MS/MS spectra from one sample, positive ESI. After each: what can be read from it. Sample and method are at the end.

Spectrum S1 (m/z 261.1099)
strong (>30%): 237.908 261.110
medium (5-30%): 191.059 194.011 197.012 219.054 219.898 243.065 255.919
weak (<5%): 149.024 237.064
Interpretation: Tentative composition C13H18NaO4+. This spectrum alone may not be enough to confirm it. Much of the strong signal is not assigned to this ion. RT = 68.8 min

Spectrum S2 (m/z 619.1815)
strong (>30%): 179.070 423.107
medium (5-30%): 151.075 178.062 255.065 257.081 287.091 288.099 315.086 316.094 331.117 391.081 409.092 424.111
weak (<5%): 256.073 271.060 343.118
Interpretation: Tentative formulas, best first: C33H31O12+ (score 0.66, explains 100%). The first would be C33H30O12 as [M+H]+. Assuming C33H31O12+: main product ions: 423.107 C23H19O8+, 409.092 C22H17O8+, 391.081 C22H15O7+, 343.118 C19H19O6+, 331.117 C18H19O6+, 315.086 C17H15O6+, 287.091 C16H15O5+, 271.060 C15H11O5+, 257.081 C15H13O4+, 255.065 C15H11O4+, 179.070 C10H11O3+, 151.075 C9H11O2+. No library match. RT = 68.8 min

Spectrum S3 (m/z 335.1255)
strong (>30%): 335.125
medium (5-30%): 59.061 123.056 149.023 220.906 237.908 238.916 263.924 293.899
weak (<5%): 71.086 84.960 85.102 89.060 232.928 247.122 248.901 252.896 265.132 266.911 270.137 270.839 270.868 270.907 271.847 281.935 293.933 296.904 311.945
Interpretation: Ion formula C19H20NaO4+; adduct and structure open. Another ion of the same compound would help confirm this. RT = 68.8 min

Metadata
Organism: Aspergillus nidulans
MS platform: Q Exactive
Preparation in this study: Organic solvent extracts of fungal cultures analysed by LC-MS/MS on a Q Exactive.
Sample: strain: FGSC A4; genotype: rpdA knockdown; extract: organic solvent extract
Project: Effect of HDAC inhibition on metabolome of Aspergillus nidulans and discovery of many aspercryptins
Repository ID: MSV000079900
